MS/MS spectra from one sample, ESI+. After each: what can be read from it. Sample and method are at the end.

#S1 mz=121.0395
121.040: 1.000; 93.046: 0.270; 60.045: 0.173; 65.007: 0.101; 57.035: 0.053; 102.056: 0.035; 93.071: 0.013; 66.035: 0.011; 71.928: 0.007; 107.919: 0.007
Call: By mass alone: 93.046 C5H5N2+. Observed at 3.9 min.

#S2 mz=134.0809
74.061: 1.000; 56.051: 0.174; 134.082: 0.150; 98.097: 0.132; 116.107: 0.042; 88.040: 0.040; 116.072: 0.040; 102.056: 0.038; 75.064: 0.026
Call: By mass alone: 74.061 C3H8NO+. Observed at 3.9 min.

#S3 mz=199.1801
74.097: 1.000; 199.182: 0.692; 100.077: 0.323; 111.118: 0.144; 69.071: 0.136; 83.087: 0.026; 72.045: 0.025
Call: By mass alone: 111.118 C8H15+, 100.077 C5H10NO+, 74.097 C4H12N+. Observed at 3.9 min.

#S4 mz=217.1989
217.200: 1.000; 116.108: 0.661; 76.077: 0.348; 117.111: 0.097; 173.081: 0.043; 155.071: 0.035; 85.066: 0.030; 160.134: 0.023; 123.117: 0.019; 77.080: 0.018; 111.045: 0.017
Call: Likely formula C12H25NO2 ([M+H]+, ion C12H26NO2+). What was isolated is the M+1 isotope of that ion. Observed at 4.0 min.

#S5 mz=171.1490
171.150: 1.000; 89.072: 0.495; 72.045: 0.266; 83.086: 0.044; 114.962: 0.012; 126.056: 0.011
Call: By mass alone: 89.072 C3H9N2O+, 83.086 C6H11+, 72.045 C3H6NO+. Observed at 4.0 min.

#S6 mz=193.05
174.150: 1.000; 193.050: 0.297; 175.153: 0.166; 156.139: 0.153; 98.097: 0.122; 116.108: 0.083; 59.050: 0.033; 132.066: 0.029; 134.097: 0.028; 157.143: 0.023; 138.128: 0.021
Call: No annotation. Observed at 4.0 min.

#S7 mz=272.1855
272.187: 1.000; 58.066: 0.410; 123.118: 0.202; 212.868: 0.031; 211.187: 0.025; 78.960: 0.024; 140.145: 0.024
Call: By mass alone: 140.145 C9H18N+, 123.118 C9H15+. Observed at 4.0 min.

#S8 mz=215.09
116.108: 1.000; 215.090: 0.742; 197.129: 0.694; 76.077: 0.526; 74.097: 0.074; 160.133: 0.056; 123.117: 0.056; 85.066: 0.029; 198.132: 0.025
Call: By mass alone: 76.077 C3H10NO+. Observed at 4.1 min.

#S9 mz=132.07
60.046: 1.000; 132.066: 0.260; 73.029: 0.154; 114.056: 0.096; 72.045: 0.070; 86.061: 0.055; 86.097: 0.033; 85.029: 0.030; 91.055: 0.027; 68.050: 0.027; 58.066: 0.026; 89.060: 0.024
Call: Unknown. Observed at 4.2 min.

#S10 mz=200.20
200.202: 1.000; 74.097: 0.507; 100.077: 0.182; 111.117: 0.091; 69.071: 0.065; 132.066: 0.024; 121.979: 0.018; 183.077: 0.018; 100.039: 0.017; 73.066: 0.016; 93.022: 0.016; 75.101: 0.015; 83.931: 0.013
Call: By mass alone: 111.117 C8H15+, 100.077 C5H10NO+, 74.097 C4H12N+, 69.071 C5H9+. Observed at 4.2 min.

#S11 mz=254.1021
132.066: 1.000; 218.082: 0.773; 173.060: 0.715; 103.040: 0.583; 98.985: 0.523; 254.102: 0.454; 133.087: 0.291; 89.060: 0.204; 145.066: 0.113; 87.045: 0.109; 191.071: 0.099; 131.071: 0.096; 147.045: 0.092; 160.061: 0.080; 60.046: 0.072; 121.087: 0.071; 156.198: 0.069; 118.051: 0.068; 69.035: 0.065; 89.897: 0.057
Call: By mass alone: 133.087 C6H13O3+, 132.066 C5H10NO3+, 131.071 C6H11O3+, 121.087 C5H13O3+, 118.051 C4H8NO3+, 103.040 C4H7O3+, 89.060 C4H9O2+, 87.045 C4H7O2+. Observed at 4.2 min.

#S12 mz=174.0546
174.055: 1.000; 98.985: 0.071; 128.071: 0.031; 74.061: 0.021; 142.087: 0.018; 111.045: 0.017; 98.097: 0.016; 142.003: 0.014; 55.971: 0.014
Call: By mass alone: 111.045 C6H7O2+. Observed at 4.2 min.

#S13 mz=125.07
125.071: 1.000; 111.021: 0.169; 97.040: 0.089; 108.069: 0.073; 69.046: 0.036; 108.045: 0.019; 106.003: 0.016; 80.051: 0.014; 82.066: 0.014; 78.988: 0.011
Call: By mass alone: 108.045 C6H6NO+, 97.040 C4H5N2O+, 82.066 C5H8N+, 69.046 C3H5N2+. Observed at 4.3 min.

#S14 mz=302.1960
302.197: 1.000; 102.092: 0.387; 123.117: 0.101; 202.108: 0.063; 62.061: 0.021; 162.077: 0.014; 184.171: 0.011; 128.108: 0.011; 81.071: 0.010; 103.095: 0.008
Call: By mass alone: 123.117 C9H15+, 102.092 C5H12NO+. Observed at 4.3 min.

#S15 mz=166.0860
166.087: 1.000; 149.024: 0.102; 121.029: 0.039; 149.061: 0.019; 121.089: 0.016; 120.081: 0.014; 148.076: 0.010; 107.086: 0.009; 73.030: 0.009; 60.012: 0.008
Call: By mass alone: 120.081 C8H10N+, 107.086 C8H11+. Observed at 4.3 min.

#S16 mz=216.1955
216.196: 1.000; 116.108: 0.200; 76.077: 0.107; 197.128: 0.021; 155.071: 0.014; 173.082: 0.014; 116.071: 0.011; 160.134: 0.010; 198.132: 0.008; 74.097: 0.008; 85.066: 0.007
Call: By mass alone: 116.108 C6H14NO+, 116.071 C5H10NO2+, 76.077 C3H10NO+. Observed at 4.3 min.

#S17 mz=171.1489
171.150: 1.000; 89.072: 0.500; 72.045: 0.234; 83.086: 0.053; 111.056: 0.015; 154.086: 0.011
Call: By mass alone: 89.072 C3H9N2O+, 83.086 C6H11+, 72.045 C3H6NO+. Observed at 4.3 min.

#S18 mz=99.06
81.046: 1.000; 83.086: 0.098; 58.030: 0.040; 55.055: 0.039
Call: Not annotated. Observed at 4.4 min.

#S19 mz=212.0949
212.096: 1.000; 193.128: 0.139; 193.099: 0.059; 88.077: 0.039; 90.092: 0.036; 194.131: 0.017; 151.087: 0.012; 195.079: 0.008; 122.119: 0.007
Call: By mass alone: 90.092 C4H12NO+, 88.077 C4H10NO+. Observed at 4.4 min.

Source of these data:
Organism: Burkholderia_sp
Acquired on: Q Exactive
Preparation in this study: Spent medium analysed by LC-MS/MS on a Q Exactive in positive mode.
Material: spent medium
Method: Q Exactive, positive mode, LC-MS/MS
Treatment: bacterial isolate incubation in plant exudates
Strain: URHA0054
Data set: Avena isolates exudates uptake
Repository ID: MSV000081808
